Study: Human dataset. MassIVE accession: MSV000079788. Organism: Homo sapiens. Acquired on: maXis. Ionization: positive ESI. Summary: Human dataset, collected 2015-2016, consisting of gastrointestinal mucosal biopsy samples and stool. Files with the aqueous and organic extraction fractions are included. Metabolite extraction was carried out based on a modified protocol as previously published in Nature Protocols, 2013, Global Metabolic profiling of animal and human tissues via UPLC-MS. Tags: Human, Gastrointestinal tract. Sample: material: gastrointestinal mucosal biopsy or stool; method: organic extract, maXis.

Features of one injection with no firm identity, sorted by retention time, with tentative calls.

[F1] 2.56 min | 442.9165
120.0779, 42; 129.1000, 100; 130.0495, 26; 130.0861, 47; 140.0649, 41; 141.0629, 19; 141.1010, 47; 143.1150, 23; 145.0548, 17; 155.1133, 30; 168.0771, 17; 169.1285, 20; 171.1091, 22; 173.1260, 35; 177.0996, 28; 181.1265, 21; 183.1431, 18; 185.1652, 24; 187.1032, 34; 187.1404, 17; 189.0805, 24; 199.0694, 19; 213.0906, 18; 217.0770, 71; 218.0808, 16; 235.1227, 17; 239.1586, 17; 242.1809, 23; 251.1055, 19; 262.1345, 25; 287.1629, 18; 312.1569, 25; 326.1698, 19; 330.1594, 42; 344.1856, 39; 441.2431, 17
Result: Fragments with one fitting formula: 130.0495 C5H8NO3+. Formula: undetermined. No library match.

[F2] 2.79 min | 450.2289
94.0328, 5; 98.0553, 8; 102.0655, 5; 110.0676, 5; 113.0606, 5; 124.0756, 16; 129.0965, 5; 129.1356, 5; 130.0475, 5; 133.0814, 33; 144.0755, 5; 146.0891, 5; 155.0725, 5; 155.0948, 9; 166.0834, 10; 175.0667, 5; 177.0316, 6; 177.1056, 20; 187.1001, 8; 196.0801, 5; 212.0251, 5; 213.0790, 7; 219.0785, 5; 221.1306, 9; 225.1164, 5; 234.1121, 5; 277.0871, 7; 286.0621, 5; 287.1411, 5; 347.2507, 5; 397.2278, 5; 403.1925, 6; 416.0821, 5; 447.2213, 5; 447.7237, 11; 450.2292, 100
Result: Fragments with one fitting formula: 144.0755 C5H10N3O2+, 124.0756 C7H10NO+. Formula: undetermined. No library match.

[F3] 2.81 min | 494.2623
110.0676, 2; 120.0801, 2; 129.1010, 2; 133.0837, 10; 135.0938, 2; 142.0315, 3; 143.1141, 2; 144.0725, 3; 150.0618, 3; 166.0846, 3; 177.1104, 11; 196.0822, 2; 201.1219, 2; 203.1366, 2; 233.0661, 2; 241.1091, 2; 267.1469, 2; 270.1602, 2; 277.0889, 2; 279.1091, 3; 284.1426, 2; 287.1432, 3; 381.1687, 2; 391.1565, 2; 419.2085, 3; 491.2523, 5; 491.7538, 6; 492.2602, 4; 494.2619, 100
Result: Best ion formula, uncertain: C26H37N3NaO5+. This ion alone may not settle the call. (p = 0.68).
Annotated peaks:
- 381.1687: C23H25O5+
- 279.1091: C15H16N2NaO2+
- 241.1091: C15H15NO2+•
- 233.0661: C13H10N2NaO+
- 201.1219: C9H17N2O3+
- 166.0846: C9H12NO2+
- 129.1010: C6H13N2O+
- 120.0801: C8H10N+
- 110.0676: C3H9N3Na+

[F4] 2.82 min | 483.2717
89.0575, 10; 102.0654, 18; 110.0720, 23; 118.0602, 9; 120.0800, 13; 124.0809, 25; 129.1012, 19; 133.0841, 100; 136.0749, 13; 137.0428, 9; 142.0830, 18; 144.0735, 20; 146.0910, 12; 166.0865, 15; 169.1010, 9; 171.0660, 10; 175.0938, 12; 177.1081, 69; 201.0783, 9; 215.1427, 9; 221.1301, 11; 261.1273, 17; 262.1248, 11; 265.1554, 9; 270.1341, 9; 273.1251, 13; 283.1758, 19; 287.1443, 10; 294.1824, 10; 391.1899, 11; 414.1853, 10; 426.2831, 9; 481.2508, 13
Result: Fragments with one fitting formula: 169.1010 C13H13+, 166.0865 C9H12NO2+, 146.0910 C5H12N3O2+, 120.0800 C8H10N+, 102.0654 C3H8N3O+. Formula: undetermined. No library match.

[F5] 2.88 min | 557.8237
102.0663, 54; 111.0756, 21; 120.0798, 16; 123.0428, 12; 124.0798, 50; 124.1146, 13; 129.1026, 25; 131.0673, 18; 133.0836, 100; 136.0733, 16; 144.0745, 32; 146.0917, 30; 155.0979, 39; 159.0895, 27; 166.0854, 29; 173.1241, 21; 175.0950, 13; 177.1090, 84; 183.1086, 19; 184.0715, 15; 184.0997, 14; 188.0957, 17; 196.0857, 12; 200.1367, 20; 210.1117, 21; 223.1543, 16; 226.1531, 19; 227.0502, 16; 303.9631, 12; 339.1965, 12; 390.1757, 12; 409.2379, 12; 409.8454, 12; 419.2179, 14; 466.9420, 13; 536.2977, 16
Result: Fragments with one fitting formula: 129.1026 C6H13N2O+, 120.0798 C8H10N+. Often a marker: 120.0798 (phenylalanine immonium); isomers are possible. Formula: undetermined. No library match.

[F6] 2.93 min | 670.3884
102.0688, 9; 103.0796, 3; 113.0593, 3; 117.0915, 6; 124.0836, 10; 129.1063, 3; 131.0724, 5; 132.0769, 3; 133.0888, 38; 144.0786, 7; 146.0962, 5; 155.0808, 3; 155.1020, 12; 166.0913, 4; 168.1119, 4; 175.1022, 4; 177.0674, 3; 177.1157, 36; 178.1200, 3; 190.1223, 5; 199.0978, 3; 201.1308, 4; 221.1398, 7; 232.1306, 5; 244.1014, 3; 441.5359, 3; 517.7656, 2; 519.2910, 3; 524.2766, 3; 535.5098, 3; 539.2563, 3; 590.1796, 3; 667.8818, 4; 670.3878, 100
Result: Fragments with one fitting formula: 168.1119 C8H14N3O+, 146.0962 C10H12N+, 117.0915 C6H13O2+. Formula: undetermined. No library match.

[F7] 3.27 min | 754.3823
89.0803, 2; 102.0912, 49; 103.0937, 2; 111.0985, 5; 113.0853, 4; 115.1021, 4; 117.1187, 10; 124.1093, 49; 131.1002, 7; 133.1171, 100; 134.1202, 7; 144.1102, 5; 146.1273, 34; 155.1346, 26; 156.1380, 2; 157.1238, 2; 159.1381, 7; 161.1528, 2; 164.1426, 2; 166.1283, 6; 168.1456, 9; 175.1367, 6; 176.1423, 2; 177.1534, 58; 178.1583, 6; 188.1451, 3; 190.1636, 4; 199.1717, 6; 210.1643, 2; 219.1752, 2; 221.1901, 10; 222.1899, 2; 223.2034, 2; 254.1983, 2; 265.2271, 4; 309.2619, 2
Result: Fragments with one fitting formula: 159.1381 C9H19O2+, 146.1273 C6H16N3O+. Formula: undetermined. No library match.

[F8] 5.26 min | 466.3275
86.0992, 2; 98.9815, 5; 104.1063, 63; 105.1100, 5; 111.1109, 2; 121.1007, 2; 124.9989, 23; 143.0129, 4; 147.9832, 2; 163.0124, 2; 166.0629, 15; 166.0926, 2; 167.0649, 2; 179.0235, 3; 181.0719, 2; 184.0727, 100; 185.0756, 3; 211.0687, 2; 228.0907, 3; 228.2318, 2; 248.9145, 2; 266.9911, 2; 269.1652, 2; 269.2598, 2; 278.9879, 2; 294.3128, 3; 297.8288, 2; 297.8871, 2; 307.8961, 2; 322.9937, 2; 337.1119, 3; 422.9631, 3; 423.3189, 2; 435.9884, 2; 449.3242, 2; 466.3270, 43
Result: A weak lead: LPC O-15:1, C23H48NO6P, [M+H]+. (p = 0.80).
Annotated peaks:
- 466.3270: C23H49NO6P+ precursor
- 166.0629: C5H13NO3P+
- 124.9989: C2H6O4P+
- 104.1063: C5H14NO+

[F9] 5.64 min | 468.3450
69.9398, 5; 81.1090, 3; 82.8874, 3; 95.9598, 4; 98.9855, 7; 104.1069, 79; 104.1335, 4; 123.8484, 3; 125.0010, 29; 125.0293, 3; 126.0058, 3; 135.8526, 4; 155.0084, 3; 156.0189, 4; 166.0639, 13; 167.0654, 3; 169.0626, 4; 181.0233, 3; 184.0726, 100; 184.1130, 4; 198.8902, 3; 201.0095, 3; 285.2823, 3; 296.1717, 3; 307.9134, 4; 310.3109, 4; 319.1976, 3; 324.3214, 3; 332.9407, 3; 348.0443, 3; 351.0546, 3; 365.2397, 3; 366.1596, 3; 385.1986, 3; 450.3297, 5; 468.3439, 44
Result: A weak lead: LPC O-15:0, C23H50NO6P, [M+H]+. (p = 0.58).
Annotated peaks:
- 468.3439: C23H51NO6P+ precursor
- 450.3297: C23H49NO5P+ loss of H2O
- 104.1069: C5H14NO+

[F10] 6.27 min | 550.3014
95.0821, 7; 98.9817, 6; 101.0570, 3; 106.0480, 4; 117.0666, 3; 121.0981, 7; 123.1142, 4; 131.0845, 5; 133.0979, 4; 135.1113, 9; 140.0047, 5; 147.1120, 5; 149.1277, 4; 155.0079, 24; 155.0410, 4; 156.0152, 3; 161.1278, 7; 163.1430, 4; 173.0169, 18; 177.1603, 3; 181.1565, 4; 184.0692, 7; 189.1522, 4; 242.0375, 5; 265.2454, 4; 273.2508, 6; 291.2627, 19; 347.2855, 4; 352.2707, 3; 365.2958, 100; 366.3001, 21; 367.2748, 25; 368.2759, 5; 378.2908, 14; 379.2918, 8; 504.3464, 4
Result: Fragments with one fitting formula: 147.1120 C6H15N2O2+, 135.1113 C5H15N2O2+, 131.0845 C10H11+. Formula: undetermined. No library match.

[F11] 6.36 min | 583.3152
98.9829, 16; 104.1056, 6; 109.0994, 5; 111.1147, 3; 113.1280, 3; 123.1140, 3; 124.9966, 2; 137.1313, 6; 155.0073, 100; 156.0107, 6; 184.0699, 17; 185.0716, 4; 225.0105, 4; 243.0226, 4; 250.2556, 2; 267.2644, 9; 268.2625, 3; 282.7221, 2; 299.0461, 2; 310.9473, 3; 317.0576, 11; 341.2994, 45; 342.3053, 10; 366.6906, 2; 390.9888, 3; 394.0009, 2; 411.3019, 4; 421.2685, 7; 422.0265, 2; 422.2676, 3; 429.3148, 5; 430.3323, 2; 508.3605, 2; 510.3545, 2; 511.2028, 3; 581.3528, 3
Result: Fragments with one fitting formula: 137.1313 C10H17+, 104.1056 C5H14NO+. Formula: undetermined. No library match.

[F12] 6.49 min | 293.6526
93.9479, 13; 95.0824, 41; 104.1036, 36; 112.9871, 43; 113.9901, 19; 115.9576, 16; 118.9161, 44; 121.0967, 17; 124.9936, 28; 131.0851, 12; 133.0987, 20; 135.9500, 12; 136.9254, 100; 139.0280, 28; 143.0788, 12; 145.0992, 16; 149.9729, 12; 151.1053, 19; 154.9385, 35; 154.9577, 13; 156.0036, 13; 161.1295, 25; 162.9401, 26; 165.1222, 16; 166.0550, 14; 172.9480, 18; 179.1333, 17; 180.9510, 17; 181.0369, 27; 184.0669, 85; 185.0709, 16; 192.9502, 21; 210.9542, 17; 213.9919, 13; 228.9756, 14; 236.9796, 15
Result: Formula: undetermined. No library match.

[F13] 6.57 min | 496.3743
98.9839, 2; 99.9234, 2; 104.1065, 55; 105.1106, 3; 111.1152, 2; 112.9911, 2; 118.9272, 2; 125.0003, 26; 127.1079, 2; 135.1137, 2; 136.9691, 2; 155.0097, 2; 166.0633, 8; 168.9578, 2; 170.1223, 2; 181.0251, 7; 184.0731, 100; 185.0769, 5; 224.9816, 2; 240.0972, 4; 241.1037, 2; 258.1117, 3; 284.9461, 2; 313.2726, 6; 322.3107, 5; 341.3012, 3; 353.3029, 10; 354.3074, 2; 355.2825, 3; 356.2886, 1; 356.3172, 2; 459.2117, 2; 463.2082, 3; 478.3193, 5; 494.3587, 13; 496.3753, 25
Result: Likely the lipid LPC O-17:0 (C25H54NO6P, [M+H]+). (p = 0.73).
Annotated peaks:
- 496.3753: C25H55NO6P+ precursor
- 353.3029: C22H41O3+
- 313.2726: C19H37O3+
- 240.0972: C8H19NO5P+
- 181.0251: C5H10O5P+
- 125.0003: C2H6O4P+
- 104.1065: C5H14NO+

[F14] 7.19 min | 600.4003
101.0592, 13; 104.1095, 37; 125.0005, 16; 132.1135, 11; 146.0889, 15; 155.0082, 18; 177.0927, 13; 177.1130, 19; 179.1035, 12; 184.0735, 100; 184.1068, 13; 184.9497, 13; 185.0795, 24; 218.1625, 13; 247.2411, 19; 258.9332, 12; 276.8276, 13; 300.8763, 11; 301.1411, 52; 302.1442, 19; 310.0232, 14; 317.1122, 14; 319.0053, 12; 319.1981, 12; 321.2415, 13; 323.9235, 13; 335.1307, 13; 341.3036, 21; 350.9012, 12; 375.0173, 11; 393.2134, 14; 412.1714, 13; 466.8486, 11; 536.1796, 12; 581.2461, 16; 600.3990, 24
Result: Best ion formula, uncertain: C32H59NO7P+.

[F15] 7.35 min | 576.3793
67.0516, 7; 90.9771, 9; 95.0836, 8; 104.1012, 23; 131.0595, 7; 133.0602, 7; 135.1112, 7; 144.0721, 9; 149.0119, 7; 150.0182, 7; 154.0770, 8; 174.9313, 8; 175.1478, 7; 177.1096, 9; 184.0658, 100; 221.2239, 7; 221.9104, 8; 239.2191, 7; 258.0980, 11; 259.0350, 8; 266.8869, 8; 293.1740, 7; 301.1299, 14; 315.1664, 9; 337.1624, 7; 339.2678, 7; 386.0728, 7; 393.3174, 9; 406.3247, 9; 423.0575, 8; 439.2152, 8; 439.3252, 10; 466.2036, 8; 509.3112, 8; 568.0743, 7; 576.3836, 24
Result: Fragments with one fitting formula: 135.1112 C5H15N2O2+, 131.0595 C8H7N2+. Formula: undetermined. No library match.

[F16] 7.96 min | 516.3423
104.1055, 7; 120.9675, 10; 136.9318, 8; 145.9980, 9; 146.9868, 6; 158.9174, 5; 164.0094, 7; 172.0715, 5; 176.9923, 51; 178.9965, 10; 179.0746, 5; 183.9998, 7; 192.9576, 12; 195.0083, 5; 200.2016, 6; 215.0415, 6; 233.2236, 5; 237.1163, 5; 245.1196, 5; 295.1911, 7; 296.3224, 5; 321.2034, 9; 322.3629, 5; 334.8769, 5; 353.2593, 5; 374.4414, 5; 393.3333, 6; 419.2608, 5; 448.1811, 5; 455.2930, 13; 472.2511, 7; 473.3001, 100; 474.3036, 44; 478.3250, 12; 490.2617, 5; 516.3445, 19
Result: A weak lead: LPE O-20:1, C25H52NO6P, [M+Na]+. (p = 0.56).
Annotated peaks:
- 516.3445: C25H52NNaO6P+ precursor
- 473.3001: C23H47NaO6P+ loss of C2H5N
- 393.3333: C23H46NaO3+
- 176.9923: C3H7NaO5P+
- 145.9980: C2H6NNaO3P+
- 120.9675: C2H2O4P+
- 104.1055: C5H14NO+
